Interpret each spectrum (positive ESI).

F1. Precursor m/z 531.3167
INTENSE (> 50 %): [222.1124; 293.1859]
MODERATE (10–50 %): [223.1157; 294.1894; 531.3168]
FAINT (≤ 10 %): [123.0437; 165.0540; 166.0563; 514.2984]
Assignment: Likely Kukoamine A, O=C(CCc1ccc(O)c(O)c1)NCCCNCCCCNCCCNC(=O)CCc1ccc(O)c(O)c1 (C28H42N4O6, [M+H]+). Class: Phenols. Confidence 0.78. RT = 4.0 min.
Possible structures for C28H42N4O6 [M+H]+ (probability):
  Kukoamine A, O=C(CCc1ccc(O)c(O)c1)NCCCNCCCCNCCCNC(=O)CCc1ccc(O)c(O)c1 78%
  Kukoamine B, NCCCN(CCCCNCCCNC(=O)CCc1ccc(O)c(O)c1)C(=O)CCc1ccc(O)c(O)c1 14%
  something else 8%
Peak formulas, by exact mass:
  m/z 123.0437 C7H7O2+ (*Cc1ccc(O)c(O)c1)
  m/z 165.0540 C9H9O3+ (*C(=O)CCc1ccc(O)c(O)c1)
  m/z 222.1124 C12H16NO3+ (*CCCNC(=O)CCc1ccc(O)c(O)c1)
  m/z 293.1859 C16H25N2O3+ (*CCCCNCCCNC(=O)CCc1ccc(O)c(O)c1)
  m/z 531.3168 precursor

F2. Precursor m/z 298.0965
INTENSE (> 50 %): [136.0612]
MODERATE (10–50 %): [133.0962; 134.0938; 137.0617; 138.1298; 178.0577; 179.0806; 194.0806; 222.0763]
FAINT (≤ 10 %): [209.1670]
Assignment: Unassigned. RT = 3.9 min

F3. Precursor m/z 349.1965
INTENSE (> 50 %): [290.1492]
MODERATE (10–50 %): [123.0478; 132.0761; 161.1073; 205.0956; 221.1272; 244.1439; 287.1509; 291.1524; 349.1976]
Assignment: Not annotated. RT = 4.1 min

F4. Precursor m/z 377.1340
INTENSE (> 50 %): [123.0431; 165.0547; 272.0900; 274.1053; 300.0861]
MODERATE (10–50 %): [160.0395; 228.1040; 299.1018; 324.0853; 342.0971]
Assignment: Ion formula probably C18H21N2O7+. Confidence 0.82. RT = 4.3 min.
Peak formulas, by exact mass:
  m/z 123.0431 C7H7O2+
  m/z 160.0395 C9H6NO2+
  m/z 165.0547 C9H9O3+
  m/z 272.0900 C15H14NO4+
  m/z 274.1053 C15H16NO4+
  m/z 299.1018 C16H15N2O4+ (loss of C2H6O3)
  m/z 300.0861 C16H14NO5+ (loss of C2H7NO2)
  m/z 324.0853 C18H14NO5+ (loss of 2 H2O + NH3)
  m/z 342.0971 C18H16NO6+ (loss of H2O + NH3)

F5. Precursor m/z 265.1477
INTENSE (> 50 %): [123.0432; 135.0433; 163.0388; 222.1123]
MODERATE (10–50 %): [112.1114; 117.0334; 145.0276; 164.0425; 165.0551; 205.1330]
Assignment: Fragments with one fitting formula: 112.1114 C7H14N+. RT = 4.1 min

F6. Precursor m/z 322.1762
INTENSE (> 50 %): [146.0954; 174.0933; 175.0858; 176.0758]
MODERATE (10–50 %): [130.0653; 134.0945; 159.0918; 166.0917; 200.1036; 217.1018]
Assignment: Ion formula probably C16H24N3O4+. RT = 4.3 min

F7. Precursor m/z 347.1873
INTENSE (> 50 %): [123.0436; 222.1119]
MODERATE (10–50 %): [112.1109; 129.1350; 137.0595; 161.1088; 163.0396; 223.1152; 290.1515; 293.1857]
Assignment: Fragments with one fitting formula: 112.1109 C7H14N+. RT = 4.0 min

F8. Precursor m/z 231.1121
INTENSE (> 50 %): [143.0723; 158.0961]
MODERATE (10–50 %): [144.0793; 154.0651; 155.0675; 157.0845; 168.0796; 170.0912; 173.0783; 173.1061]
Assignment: [M+H]+ of C13H14N2O2; best candidate, uncertain: Tetrahydroharman-3-carboxylic acid, CC1NC(C(=O)O)Cc2c1[nH]c1ccccc21. Class: Harmala alkaloids. Confidence 0.69. RT = 4.1 min.
Possible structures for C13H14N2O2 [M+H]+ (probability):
  Tetrahydroharman-3-carboxylic acid, CC1NC(C(=O)O)Cc2c1[nH]c1ccccc21 69%
  CC1c2c([nH]c3ccccc23)CNC1C(=O)O 4%
  something else 27%
Peak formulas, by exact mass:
  m/z 143.0723 C10H9N+•
  m/z 144.0793 C10H10N+ (loss of C3H5NO2)
  m/z 154.0651 C11H8N+ (loss of C2H7NO2)
  m/z 158.0961 C11H12N+ (loss of C2H3NO2)
  m/z 168.0796 C12H10N+ (loss of CH5NO2)
  m/z 173.1061 C11H13N2+ (loss of C2H2O2)

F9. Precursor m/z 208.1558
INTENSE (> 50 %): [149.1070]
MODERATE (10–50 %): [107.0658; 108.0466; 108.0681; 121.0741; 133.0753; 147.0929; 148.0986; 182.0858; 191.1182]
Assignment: C10H18N5+; most likely C10H17N5 as [M+H]+. No structure assigned. This scan alone may not settle the call. Confidence 0.84. RT = 3.9 min.
Peak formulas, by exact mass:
  m/z 108.0681 C6H8N2+•
  m/z 133.0753 C8H9N2+ (loss of C2H9N3)
  m/z 148.0986 C9H12N2+•
  m/z 149.1070 C9H13N2+ (loss of CH5N3)

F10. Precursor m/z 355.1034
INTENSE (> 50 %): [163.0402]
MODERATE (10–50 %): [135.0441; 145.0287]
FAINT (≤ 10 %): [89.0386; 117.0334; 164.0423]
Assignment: The ion is C16H19O9+. This scan alone may not settle the call. RT = 4.2 min

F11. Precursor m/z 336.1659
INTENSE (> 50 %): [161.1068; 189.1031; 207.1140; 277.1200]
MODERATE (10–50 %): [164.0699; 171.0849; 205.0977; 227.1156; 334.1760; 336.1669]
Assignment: Fragments with one fitting formula: 161.1068 C10H13N2+. RT = 4.2 min

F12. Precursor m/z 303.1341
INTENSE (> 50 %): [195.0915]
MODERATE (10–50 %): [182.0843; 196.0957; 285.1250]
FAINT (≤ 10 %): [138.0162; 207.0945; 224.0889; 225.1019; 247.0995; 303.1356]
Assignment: Ion formula probably C16H19N2O4+. Confidence 0.59. RT = 4.2 min.
Peak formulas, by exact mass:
  m/z 182.0843 C12H10N2+•
  m/z 195.0915 C13H11N2+
  m/z 225.1019 C14H13N2O+ (loss of C2H6O3)
  m/z 285.1250 C16H17N2O3+ (loss of H2O)
  m/z 303.1356 precursor

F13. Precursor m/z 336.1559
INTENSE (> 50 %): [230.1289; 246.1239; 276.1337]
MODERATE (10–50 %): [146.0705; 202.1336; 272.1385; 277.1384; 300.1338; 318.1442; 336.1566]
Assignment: Ion formula probably C16H22N3O5+. This scan alone may not settle the call. Confidence 0.70. RT = 4.2 min.
Possible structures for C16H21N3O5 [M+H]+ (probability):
  Gly-Tyr-Pro, NCC(=O)NC(Cc1ccc(O)cc1)C(=O)N1CCCC1C(=O)O 27%
  Tyr-Gly-Pro, NC(Cc1ccc(O)cc1)C(=O)NCC(=O)N1CCCC1C(=O)O 3%
  something else 70%
Peak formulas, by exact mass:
  m/z 146.0705 C8H8N3+
  m/z 202.1336 C12H16N3+
  m/z 230.1289 C13H16N3O+
  m/z 246.1239 C13H16N3O2+ (loss of C3H6O3)
  m/z 272.1385 C15H18N3O2+ (loss of CH2O2 + H2O)
  m/z 276.1337 C14H18N3O3+ (loss of C2H4O2)
  m/z 300.1338 C16H18N3O3+ (loss of 2 H2O)
  m/z 318.1442 C16H20N3O4+ (loss of H2O)
  m/z 336.1566 precursor

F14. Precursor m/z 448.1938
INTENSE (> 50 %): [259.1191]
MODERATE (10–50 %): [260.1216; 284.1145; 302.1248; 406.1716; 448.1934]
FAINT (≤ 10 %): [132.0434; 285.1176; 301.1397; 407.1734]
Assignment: [M+H]+ of C19H25N7O6; best candidate, uncertain: NC1=NC2NCC(CNc3ccc(C(=O)NC(CCC(=O)O)C(=O)O)cc3)NC2C(=O)N1. Class: Carboxylic acids and derivatives. Confidence 0.58. RT = 4.1 min.
Possible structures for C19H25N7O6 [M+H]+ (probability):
  NC1=NC2NCC(CNc3ccc(C(=O)NC(CCC(=O)O)C(=O)O)cc3)NC2C(=O)N1 58%
  something else 42%
Peak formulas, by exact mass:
  m/z 132.0434 C8H6NO+
  m/z 259.1191 C13H15N4O2+
  m/z 284.1145 C14H14N5O2+
  m/z 302.1248 C14H16N5O3+
  m/z 406.1716 C18H24N5O6+ (loss of CH2N2)
  m/z 448.1934 precursor

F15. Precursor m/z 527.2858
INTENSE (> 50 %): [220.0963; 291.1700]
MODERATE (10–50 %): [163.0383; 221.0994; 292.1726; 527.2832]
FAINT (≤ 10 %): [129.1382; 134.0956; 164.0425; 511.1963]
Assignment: [M+H]+ of C28H38N4O6; best candidate, uncertain: O=C(C=Cc1ccc(O)c(O)c1)NCCCNCCCCNCCCNC(=O)C=Cc1ccc(O)c(O)c1. Class: Cinnamic acids and derivatives. Confidence 0.61. RT = 4.2 min.
Possible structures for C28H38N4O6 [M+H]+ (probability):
  O=C(C=Cc1ccc(O)c(O)c1)NCCCNCCCCNCCCNC(=O)C=Cc1ccc(O)c(O)c1 61%
  NCCCNCCCCN(CCCNC(=O)C=Cc1ccc(O)c(O)c1)C(=O)C=Cc1ccc(O)c(O)c1 4%
  NCCCN(CCCCN(CCCN)C(=O)C=Cc1ccc(O)c(O)c1)C(=O)C=Cc1ccc(O)c(O)c1 4%
  something else 31%
Peak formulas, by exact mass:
  m/z 129.1382 C7H17N2+
  m/z 163.0383 C9H7O3+
  m/z 220.0963 C12H14NO3+
  m/z 291.1700 C16H23N2O3+
  m/z 527.2832 precursor

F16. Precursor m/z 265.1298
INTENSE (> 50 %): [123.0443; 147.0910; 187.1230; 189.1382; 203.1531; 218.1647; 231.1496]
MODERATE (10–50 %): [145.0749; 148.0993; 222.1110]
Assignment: Fragments with one fitting formula: 147.0910 C9H11N2+. RT = 4.0 min

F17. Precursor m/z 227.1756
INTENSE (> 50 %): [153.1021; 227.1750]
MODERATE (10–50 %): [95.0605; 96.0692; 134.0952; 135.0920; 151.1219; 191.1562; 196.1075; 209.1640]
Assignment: C12H23N2O2+; most likely C12H22N2O2 as [M+H]+. No structure assigned. RT = 3.8 min

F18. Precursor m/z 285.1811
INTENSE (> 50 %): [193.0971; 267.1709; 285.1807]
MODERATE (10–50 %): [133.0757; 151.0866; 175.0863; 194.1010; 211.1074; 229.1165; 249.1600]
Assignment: Ion formula probably C14H25N2O4+. Confidence 0.70. RT = 3.9 min.
Peak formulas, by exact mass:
  m/z 133.0757 C8H9N2+
  m/z 151.0866 C8H11N2O+
  m/z 211.1074 C10H15N2O3+ (loss of C4H10O)
  m/z 229.1165 C10H17N2O4+ (loss of C4H8)
  m/z 249.1600 C14H21N2O2+ (loss of 2 H2O)
  m/z 267.1709 C14H23N2O3+ (loss of H2O)
  m/z 285.1807 precursor

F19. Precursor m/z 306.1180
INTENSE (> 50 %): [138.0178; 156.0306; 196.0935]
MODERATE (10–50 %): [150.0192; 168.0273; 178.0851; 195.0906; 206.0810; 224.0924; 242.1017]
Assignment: C12H20NO8+; most likely C12H19NO8 as [M+H]+. No structure assigned. Class: Carboxylic acids and derivatives. This scan alone may not settle the call. Confidence 0.87. RT = 4.2 min.
Peak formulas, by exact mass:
  m/z 138.0178 C6H4NO3+
  m/z 150.0192 C7H4NO3+
  m/z 178.0851 C10H12NO2+
  m/z 206.0810 C11H12NO3+
  m/z 224.0924 C11H14NO4+ (loss of CH6O4)
  m/z 242.1017 C11H16NO5+ (loss of CH2O2 + H2O)

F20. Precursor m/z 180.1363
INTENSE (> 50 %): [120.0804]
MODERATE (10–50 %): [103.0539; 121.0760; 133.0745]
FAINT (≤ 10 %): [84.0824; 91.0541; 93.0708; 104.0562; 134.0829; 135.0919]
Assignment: Fragments with one fitting formula: 120.0804 C8H10N+, 91.0541 C7H7+. RT = 3.8 min

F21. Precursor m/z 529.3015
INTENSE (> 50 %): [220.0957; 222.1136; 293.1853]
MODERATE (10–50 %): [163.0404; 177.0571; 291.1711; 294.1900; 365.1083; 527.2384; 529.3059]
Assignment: C28H41N4O6+; most likely C28H40N4O6 as [M+H]+. No structure assigned. This scan alone may not settle the call. Confidence 0.92. RT = 4.1 min.
Possible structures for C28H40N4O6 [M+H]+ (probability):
  O=C(C=Cc1ccc(O)c(O)c1)NCCCNCCCCNCCCNC(=O)CCc1ccc(O)c(O)c1 (in silico) 16%
  something else 84%
Peak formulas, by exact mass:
  m/z 177.0571 C13H7N+•
  m/z 220.0957 C12H14NO3+
  m/z 222.1136 C12H16NO3+
  m/z 291.1711 C16H23N2O3+
  m/z 293.1853 C16H25N2O3+
  m/z 529.3059 precursor

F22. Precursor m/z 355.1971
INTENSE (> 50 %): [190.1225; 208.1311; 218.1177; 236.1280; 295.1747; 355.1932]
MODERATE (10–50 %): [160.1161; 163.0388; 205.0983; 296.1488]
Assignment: Losses from the precursor: C2H4O2 to 295.1747. RT = 4.2 min

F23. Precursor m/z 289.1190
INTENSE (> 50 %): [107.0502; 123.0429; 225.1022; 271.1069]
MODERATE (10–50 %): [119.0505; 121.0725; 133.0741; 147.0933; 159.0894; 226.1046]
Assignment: C15H17N2O4+; most likely C15H16N2O4 as [M+H]+. No structure assigned. RT = 3.8 min

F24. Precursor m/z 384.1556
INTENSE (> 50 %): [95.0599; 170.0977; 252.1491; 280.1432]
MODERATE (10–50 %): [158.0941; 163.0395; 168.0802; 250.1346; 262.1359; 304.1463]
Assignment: Likely calcium adduct ion: CaC16H28N2O6+. Confidence 0.57. RT = 4.3 min

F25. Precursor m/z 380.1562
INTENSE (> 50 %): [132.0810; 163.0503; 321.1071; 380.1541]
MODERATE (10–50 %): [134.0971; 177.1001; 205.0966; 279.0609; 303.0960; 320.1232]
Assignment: C16H22N5O6+; most likely C16H21N5O6 as [M+H]+. No structure assigned. This scan alone may not settle the call. Confidence 0.72. RT = 4.0 min.
Peak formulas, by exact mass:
  m/z 132.0810 C9H10N+
  m/z 134.0971 C9H12N+
  m/z 163.0503 C8H7N2O2+
  m/z 205.0966 C11H13N2O2+
  m/z 279.0609 C12H11N2O6+
  m/z 303.0960 C15H15N2O5+ (loss of CH7N3O)
  m/z 320.1232 C15H18N3O5+ (loss of CH4N2O)
  m/z 321.1071 C15H17N2O6+ (loss of CH5N3)
  m/z 380.1541 precursor

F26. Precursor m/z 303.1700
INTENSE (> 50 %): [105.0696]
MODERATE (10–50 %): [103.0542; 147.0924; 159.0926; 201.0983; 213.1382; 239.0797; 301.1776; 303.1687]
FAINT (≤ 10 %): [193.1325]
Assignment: Ion formula probably C17H23N2O3+. Confidence 0.61. RT = 3.8 min.
Peak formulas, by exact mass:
  m/z 103.0542 C8H7+
  m/z 105.0696 C8H9+
  m/z 147.0924 C9H11N2+
  m/z 159.0926 C10H11N2+
  m/z 193.1325 C11H17N2O+
  m/z 213.1382 C14H17N2+ (loss of C3H6O3)
  m/z 303.1687 precursor

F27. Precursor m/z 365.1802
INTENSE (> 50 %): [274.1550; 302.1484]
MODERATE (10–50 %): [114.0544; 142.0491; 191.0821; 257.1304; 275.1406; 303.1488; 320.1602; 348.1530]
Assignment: Losses from the precursor: NH3 to 348.1530. Fragments with one fitting formula: 142.0491 C6H8NO3+, 114.0544 C5H8NO2+. RT = 3.9 min

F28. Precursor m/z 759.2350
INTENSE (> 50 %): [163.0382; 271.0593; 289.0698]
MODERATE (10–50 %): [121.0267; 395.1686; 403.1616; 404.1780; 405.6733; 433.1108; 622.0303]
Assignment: Ion formula probably C33H43O20+. Confidence 0.83. RT = 4.3 min.
Peak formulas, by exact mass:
  m/z 163.0382 C9H7O3+
  m/z 271.0593 C15H11O5+
  m/z 289.0698 C15H13O6+
  m/z 395.1686 C20H27O8+
  m/z 403.1616 C18H27O10+
  m/z 404.1780 C29H24O2+•
  m/z 433.1108 C21H21O10+

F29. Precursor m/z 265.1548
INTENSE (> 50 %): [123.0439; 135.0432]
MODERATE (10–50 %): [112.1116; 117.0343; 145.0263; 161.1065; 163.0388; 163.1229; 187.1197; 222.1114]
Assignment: Ion formula probably C14H21N2O3+. Confidence 0.57. RT = 4.1 min.
Peak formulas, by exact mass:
  m/z 112.1116 C7H14N+
  m/z 117.0343 C8H5O+
  m/z 123.0439 C7H7O2+
  m/z 135.0432 C8H7O2+
  m/z 161.1065 C10H13N2+
  m/z 163.0388 C9H7O3+
  m/z 163.1229 C10H15N2+
  m/z 222.1114 C12H16NO3+ (loss of C2H5N)

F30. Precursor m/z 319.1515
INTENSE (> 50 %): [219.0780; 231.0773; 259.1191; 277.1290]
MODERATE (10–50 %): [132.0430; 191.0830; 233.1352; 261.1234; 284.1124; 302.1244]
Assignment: C14H19N6O3+; most likely C14H18N6O3 as [M+H]+. No structure assigned. This scan alone may not settle the call. Confidence 0.72. RT = 4.2 min.
Peak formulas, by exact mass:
  m/z 231.0773 C12H11N2O3+ (loss of C2H8N4)
  m/z 259.1191 C13H15N4O2+ (loss of CH4N2O)
  m/z 277.1290 C13H17N4O3+ (loss of CH2N2)
  m/z 284.1124 C14H14N5O2+ (loss of H2O + NH3)
  m/z 302.1244 C14H16N5O3+ (loss of NH3)

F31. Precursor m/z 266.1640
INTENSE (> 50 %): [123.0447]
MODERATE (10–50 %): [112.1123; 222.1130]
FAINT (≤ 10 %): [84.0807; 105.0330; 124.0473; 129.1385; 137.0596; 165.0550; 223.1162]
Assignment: Fragments with one fitting formula: 112.1123 C7H14N+. RT = 4.0 min

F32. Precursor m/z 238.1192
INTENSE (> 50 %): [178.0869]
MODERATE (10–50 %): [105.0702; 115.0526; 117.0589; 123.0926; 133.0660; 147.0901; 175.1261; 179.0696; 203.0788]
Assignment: Fragments with one fitting formula: 123.0926 C7H11N2+, 105.0702 C8H9+. RT = 4.0 min

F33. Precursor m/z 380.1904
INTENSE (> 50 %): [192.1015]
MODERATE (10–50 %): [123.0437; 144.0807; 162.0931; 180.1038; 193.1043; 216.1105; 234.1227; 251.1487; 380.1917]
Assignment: Losses from the precursor: C5H7NO3 to 251.1487. Fragments with one fitting formula: 144.0807 C10H10N+. RT = 4.2 min

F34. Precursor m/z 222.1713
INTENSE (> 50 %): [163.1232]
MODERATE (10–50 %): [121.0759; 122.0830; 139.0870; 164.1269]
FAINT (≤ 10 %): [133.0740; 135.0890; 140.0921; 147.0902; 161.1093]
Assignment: C11H20N5+; most likely C11H19N5 as [M+H]+. No structure assigned. This scan alone may not settle the call. Confidence 0.89. RT = 4.1 min.
Peak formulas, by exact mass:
  m/z 121.0759 C7H9N2+
  m/z 122.0830 C7H10N2+•
  m/z 147.0902 C9H11N2+ (loss of C2H9N3)
  m/z 163.1232 C10H15N2+ (loss of CH5N3)

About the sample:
Sample origin: Solanum tuberosum
Acquired on: maXis Impact
Method: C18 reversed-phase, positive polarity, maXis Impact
Strain: Mountain Rose
Treatment: Fries
Material: potato tuber
Flesh color: Red
Title: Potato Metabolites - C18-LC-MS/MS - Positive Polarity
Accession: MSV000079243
